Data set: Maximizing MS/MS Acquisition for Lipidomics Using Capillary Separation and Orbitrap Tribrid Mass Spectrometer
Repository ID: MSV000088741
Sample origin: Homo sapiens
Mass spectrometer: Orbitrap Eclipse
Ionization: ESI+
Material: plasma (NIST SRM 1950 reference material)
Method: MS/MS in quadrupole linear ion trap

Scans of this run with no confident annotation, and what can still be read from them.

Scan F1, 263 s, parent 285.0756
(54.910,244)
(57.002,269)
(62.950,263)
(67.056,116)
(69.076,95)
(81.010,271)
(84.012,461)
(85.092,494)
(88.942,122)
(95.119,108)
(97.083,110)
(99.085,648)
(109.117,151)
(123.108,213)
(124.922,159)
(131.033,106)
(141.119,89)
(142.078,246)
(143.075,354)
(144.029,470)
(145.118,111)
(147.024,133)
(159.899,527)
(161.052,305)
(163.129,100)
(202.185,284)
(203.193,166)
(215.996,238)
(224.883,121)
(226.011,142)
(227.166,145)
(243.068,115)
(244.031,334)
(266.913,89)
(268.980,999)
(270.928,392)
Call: Best ion formula, uncertain: C16H13O5+. Much of the strong signal is not assigned to this ion.

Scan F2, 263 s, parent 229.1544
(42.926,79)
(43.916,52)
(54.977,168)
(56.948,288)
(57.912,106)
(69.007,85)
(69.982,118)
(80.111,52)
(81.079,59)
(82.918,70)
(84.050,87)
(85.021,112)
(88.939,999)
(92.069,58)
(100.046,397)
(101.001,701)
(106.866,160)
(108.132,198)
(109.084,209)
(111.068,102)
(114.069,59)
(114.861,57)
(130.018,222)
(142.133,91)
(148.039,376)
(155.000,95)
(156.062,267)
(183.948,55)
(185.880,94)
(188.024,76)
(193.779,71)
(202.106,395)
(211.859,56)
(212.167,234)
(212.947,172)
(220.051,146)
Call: Best ion formula, uncertain: C11H21N2O3+. This scan alone may not settle the call. Much of the strong signal is not assigned to this ion.

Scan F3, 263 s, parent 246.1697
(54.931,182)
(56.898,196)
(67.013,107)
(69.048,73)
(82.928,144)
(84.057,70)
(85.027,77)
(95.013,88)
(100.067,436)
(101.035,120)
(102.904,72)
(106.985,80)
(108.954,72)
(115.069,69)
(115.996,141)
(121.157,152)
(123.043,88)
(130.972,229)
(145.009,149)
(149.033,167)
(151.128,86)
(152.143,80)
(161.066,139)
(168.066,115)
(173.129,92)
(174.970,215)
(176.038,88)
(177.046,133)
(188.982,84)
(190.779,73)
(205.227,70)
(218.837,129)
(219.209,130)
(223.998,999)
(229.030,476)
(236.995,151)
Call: Best ion formula, uncertain: C12H24NO4+. This scan alone may not settle the call. Much of the strong signal is not assigned to this ion.

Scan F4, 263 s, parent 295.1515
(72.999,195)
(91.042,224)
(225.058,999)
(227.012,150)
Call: Best ion formula, uncertain: C14H24NaO5+. Another ion of the same compound would help confirm this. Much of the strong signal is not assigned to this ion.

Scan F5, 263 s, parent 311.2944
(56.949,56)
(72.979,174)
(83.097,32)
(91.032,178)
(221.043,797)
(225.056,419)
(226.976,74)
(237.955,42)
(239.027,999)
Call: Best ion formula, uncertain: C20H39O2+. Much of the strong signal is not assigned to this ion.

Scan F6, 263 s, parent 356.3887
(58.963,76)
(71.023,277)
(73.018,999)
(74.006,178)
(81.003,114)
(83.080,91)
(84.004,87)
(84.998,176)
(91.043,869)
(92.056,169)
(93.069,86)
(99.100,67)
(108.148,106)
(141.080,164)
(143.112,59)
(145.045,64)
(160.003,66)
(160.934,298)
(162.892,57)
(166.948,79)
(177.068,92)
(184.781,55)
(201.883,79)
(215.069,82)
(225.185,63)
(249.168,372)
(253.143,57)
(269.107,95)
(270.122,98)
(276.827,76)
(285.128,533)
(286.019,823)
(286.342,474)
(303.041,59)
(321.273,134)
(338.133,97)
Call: No annotation.

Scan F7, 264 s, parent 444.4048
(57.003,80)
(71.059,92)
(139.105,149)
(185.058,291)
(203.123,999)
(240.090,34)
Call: Composition C26H54NO4+; not identified further. Much of the strong signal is not assigned to this ion.

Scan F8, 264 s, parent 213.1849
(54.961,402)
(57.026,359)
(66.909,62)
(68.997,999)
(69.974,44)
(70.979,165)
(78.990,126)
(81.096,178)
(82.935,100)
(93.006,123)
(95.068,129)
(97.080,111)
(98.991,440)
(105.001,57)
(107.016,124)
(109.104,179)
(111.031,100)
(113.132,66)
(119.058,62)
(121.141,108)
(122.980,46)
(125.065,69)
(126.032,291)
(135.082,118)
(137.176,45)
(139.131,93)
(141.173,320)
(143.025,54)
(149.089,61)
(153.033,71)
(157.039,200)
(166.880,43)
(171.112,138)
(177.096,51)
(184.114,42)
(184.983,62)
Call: Best ion formula, uncertain: C13H25O2+. Much of the strong signal is not assigned to this ion.

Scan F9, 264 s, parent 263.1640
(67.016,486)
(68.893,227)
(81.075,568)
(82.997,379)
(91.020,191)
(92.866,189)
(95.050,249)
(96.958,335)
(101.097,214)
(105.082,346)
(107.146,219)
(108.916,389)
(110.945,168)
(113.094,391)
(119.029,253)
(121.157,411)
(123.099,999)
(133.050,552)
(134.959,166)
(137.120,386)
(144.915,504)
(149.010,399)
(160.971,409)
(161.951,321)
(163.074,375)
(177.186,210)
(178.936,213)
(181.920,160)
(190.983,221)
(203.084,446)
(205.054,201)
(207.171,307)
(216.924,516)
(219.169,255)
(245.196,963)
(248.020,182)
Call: Best ion formula, uncertain: C16H23O3+. Much of the strong signal is not assigned to this ion.

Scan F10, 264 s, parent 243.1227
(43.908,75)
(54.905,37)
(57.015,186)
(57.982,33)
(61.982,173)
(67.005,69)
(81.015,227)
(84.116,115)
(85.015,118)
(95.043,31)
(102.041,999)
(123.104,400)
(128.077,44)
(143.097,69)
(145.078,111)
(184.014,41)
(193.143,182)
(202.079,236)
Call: Best ion formula, uncertain: C12H19O5+. Another ion of the same compound would help confirm this. Much of the strong signal is not assigned to this ion.

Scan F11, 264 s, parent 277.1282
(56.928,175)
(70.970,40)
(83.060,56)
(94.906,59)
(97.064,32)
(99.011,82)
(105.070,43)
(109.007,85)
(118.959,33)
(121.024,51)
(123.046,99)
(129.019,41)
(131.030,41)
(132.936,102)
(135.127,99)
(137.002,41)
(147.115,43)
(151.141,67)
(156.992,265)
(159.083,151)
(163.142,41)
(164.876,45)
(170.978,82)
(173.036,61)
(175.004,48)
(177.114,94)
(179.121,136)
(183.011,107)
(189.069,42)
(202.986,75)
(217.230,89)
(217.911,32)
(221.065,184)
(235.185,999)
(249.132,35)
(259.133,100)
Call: Best ion formula, uncertain: C12H21O7+. This scan alone may not settle the call. Much of the strong signal is not assigned to this ion.

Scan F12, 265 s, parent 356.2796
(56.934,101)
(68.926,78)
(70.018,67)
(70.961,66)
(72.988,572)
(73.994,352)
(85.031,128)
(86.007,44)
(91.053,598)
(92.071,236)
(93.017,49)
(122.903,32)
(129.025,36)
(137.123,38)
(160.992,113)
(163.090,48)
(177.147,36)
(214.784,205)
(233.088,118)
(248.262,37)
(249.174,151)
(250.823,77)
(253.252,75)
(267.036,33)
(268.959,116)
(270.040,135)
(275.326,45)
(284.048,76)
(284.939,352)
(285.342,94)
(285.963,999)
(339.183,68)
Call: Best ion formula, uncertain: C20H38NO4+. Much of the strong signal is not assigned to this ion.

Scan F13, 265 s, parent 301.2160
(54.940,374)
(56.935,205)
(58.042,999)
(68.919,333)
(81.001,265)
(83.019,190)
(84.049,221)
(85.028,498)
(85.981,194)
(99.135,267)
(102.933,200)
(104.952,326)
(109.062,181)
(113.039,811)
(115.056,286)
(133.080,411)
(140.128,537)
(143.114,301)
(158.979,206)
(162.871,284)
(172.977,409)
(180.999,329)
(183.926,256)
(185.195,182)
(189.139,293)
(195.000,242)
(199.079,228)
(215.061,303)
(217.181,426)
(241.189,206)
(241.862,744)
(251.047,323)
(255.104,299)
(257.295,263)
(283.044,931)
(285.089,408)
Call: Best ion formula, uncertain: C20H29O2+.

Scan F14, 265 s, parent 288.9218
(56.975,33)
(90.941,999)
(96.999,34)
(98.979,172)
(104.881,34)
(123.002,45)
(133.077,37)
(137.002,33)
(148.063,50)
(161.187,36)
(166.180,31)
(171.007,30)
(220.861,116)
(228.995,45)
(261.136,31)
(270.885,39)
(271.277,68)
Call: Likely inorganic or metal-containing ion. This scan alone may not settle the call. Confidence 0.78.

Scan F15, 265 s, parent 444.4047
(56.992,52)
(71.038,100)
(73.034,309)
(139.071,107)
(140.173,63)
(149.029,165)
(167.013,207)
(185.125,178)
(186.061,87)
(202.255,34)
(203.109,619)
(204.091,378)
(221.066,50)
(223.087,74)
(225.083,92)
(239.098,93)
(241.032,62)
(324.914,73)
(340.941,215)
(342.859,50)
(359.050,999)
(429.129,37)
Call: Best ion formula, uncertain: C26H54NO4+. Much of the strong signal is not assigned to this ion.

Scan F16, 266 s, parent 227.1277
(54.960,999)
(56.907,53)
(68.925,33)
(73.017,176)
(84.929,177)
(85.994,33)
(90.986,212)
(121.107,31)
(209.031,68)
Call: Composition C12H19O4+; not identified further. This scan alone may not settle the call. Much of the strong signal is not assigned to this ion.
